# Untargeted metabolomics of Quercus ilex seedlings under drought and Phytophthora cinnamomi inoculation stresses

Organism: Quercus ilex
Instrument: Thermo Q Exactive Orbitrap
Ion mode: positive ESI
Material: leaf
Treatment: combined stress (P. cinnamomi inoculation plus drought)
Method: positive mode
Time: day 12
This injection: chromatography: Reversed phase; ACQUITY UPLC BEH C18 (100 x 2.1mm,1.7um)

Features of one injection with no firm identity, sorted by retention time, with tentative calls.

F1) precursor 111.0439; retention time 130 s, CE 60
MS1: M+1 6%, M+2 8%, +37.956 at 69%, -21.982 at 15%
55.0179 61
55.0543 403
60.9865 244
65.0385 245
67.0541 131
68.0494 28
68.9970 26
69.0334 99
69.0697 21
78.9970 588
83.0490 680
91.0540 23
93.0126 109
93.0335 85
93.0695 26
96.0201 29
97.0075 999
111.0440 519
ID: Composition C6H7O2+; not identified further. May be an in-source fragment.

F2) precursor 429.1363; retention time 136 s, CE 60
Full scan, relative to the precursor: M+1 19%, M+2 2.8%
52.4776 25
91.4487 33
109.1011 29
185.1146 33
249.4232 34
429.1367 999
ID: Composition C17H26NaO11+; not identified further. Another ion of the same compound would help confirm this.

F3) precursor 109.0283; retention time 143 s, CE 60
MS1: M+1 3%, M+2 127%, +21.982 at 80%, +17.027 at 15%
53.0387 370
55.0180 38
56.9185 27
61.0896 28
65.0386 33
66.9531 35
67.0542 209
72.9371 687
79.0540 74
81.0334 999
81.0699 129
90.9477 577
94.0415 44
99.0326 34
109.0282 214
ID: Composition C6H5O2+; not identified further.

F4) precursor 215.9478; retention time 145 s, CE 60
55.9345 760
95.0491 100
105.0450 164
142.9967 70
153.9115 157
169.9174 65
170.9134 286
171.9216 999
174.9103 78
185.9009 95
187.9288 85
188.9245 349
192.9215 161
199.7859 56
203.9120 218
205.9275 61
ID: Likely inorganic or metal-containing ion.

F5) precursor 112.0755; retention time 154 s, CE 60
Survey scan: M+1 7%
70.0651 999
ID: Composition C6H10NO+; not identified further. A better scan would help confirm this.

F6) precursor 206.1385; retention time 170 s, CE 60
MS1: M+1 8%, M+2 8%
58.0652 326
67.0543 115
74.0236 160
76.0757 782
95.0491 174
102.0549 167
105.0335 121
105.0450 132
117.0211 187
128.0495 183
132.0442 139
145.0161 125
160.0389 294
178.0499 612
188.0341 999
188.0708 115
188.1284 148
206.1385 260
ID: Ion formula probably C9H20NO4+. Some main peaks are unassigned, so the spectrum may be mixed.

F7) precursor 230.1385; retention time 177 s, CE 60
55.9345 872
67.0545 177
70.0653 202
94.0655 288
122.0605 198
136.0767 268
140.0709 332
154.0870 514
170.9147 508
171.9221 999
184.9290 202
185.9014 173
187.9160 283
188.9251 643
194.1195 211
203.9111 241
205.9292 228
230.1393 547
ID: Composition C11H20NO4+; not identified further. A better scan would help confirm this. Some main peaks are unassigned, so the spectrum may be mixed. The spectrum may be mixed.

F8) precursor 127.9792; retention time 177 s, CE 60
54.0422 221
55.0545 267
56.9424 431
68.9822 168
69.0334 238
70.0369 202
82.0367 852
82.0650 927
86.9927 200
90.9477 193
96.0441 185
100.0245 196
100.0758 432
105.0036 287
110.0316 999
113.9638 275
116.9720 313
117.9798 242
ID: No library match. No formula scored well. The spectrum may be mixed.

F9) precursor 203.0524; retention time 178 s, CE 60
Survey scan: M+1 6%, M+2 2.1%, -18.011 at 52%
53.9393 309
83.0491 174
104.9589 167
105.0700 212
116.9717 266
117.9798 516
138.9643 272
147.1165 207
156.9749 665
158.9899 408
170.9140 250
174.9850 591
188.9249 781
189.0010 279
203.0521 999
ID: Ion formula probably C6H12NaO6+. The call may need more than this one scan. Some main peaks are unassigned, so the spectrum may be mixed.

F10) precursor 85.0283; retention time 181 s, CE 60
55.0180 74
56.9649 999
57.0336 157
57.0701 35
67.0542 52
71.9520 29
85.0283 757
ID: Likely formula C4H4O2 ([M+H]+, ion C4H5O2+). The spectrum may be mixed.

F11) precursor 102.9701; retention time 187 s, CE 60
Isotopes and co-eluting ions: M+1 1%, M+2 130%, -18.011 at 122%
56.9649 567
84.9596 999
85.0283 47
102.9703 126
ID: Likely inorganic or metal-containing ion.

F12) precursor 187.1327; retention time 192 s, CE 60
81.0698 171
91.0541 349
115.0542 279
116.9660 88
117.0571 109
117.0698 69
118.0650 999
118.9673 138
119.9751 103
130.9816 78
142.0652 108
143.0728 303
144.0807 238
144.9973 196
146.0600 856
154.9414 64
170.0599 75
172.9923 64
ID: Ion formula probably C10H19O3+. Some main peaks are unassigned, so the spectrum may be mixed. The spectrum may be mixed.

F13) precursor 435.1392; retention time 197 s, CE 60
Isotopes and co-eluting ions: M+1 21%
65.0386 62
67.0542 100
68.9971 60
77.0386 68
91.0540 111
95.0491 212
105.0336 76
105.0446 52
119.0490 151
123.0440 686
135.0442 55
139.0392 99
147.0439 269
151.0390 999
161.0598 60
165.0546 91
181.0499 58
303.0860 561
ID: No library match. Candidate ion formulas, none certain: C20H23N2O9+ 0.85. If right, neutral C20H22N2O9, [M+H]+. By mass alone: 139.0392 C7H7O3+, 123.0440 C7H7O2+, 95.0491 C6H7O+, 91.0540 C7H7+, 67.0542 C5H7+.

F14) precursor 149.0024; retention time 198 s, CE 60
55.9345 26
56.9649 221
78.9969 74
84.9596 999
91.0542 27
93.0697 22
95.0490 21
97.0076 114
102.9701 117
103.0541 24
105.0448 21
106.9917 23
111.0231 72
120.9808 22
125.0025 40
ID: Probably not a sample metabolite as such: calcium adduct ion, CaC5H5N2O+. The spectrum may be mixed.

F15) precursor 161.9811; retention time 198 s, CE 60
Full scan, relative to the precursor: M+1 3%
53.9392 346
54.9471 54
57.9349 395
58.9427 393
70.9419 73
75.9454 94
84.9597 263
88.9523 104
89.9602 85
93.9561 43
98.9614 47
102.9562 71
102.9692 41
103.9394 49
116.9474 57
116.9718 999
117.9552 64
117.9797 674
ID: Likely inorganic or metal-containing ion.

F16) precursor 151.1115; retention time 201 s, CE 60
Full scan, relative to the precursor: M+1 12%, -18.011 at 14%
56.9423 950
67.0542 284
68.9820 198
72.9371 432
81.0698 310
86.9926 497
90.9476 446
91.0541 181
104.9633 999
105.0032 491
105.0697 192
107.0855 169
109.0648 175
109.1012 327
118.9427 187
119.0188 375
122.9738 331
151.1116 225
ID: Composition C10H15O+; not identified further. Some main peaks are unassigned, so the spectrum may be mixed.

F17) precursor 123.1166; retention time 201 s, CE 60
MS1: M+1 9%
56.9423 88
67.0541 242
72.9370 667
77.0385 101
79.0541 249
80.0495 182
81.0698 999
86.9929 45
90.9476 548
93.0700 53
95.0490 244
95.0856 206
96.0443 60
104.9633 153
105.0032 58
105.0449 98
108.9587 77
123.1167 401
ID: Ion formula probably C9H15+.

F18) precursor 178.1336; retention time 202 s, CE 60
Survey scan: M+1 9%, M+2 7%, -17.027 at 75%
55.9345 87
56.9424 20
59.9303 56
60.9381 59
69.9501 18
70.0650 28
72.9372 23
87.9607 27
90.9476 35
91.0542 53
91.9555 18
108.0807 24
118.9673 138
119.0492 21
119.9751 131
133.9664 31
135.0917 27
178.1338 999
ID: Composition C10H16N3+; not identified further. Another ion of the same compound would help confirm this.

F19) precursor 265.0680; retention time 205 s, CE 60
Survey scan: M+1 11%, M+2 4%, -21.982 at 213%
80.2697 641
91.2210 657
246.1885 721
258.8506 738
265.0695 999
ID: Composition C11H14NaO6+; not identified further. Another ion of the same compound would help confirm this. Some main peaks are unassigned, so the spectrum may be mixed.

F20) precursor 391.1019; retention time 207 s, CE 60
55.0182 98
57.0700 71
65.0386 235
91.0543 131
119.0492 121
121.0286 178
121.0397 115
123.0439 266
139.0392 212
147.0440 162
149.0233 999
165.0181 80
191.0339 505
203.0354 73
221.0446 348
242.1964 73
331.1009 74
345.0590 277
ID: Ion formula probably C19H19O9+. The spectrum may be mixed.

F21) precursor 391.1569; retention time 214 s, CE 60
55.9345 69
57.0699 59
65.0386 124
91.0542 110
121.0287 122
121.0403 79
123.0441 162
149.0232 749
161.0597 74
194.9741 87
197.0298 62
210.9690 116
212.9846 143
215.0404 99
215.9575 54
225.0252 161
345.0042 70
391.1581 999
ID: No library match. No formula scored well. By mass alone: 123.0441 C7H7O2+, 91.0542 C7H7+, 65.0386 C5H5+, 57.0699 C4H9+. The spectrum may be mixed.

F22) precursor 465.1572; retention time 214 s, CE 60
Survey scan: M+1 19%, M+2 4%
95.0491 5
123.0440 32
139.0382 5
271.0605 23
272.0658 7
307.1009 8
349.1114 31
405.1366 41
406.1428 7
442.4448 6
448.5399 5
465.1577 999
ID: Composition C17H30NaO13+; not identified further.

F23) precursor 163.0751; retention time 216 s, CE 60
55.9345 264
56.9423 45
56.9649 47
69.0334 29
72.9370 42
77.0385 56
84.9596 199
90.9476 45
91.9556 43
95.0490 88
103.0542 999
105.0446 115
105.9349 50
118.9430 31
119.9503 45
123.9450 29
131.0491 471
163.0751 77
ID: Likely formula C10H10O2 ([M+H]+, ion C10H11O2+). The spectrum may be mixed.
Candidates for C10H10O2 [M+H]+, with the chance of each: 0.26 Methylcinnamate, COC(=O)C=Cc1ccccc1 | 0.04 2-Methoxy-4-allylidene-2,5-cyclohexadiene-1-one, C=CC=C1C=CC(=O)C(OC)=C1 | 0.70 other

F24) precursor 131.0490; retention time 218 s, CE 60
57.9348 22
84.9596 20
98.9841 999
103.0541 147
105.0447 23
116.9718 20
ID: Ion formula probably C9H7O+. Some main peaks are unassigned, so the spectrum may be mixed. The spectrum may be mixed.

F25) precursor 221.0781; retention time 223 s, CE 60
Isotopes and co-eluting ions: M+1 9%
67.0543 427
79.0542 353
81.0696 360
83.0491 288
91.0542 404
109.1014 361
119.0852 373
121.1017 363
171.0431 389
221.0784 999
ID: Likely formula C10H14O4 ([M+Na]+, ion C10H14NaO4+). A better scan would help confirm this.
